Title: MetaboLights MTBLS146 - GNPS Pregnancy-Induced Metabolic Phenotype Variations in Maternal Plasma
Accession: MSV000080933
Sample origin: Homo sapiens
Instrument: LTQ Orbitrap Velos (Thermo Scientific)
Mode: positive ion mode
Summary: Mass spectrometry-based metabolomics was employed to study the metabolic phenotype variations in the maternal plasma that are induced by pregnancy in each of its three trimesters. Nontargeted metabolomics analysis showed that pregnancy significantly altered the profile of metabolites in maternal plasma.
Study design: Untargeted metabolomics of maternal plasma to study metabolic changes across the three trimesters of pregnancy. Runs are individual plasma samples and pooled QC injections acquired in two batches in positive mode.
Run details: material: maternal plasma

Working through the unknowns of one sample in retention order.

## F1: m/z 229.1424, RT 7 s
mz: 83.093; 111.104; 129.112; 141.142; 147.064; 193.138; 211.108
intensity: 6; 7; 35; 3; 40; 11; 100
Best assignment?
Ion formula C12H21O4+; adduct and structure open. A better scan would help confirm this. Some main peaks are unassigned, so the spectrum may be mixed.

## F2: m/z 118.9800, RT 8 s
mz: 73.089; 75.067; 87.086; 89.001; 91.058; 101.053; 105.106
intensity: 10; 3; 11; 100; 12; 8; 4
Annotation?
Likely inorganic or metal-containing ion. A better scan would help confirm this.

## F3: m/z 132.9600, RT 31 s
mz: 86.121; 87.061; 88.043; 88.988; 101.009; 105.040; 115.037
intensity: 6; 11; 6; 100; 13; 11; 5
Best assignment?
Likely inorganic or metal-containing ion. A better scan would help confirm this.

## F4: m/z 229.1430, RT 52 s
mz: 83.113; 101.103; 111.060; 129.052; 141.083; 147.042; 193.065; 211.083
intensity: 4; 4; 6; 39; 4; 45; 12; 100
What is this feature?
Best ion formula, uncertain: C12H21O4+. A better scan would help confirm this. Some main peaks are unassigned, so the spectrum may be mixed.

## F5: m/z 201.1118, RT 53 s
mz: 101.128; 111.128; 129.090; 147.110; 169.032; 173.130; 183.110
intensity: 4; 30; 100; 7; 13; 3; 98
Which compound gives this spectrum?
Best ion formula, uncertain: C10H17O4+. A better scan would help confirm this. Some main peaks are unassigned, so the spectrum may be mixed.

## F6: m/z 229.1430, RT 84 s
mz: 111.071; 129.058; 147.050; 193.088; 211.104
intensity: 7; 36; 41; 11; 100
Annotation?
Best ion formula, uncertain: C12H21O4+. A better scan would help confirm this. Some main peaks are unassigned, so the spectrum may be mixed.

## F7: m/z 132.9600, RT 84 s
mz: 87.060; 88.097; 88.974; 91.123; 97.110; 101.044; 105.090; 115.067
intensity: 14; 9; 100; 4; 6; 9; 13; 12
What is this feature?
Likely inorganic or metal-containing ion. A better scan would help confirm this.

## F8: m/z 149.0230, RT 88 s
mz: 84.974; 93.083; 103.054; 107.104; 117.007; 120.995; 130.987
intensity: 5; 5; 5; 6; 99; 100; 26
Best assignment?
Best ion formula, uncertain: C8H5O3+. A better scan would help confirm this. Some main peaks are unassigned, so the spectrum may be mixed.

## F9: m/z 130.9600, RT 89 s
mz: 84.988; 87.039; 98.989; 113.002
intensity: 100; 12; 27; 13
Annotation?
Likely inorganic or metal-containing ion. A better scan would help confirm this.

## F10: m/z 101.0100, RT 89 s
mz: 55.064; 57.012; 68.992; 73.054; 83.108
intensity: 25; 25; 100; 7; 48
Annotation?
Likely inorganic or metal-containing ion. A better scan would help confirm this.

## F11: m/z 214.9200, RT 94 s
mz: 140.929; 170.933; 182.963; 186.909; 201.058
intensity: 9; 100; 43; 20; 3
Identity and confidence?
Likely inorganic or metal-containing ion. A better scan would help confirm this.

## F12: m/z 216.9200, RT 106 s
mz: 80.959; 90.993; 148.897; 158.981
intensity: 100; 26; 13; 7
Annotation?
Likely inorganic or metal-containing ion.

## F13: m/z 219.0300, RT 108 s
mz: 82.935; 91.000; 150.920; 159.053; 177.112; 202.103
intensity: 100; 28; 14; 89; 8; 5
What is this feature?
Likely inorganic or metal-containing ion. A better scan would help confirm this.

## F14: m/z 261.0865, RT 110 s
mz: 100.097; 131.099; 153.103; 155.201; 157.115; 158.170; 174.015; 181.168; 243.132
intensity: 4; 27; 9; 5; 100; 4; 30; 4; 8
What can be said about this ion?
Ion formula C8H18N2NaO4S+; adduct and structure open. A better scan would help confirm this.

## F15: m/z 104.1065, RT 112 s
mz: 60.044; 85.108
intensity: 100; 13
label: C2H6NO+; -
Which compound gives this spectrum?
Best ion formula, uncertain: C5H14NO+.
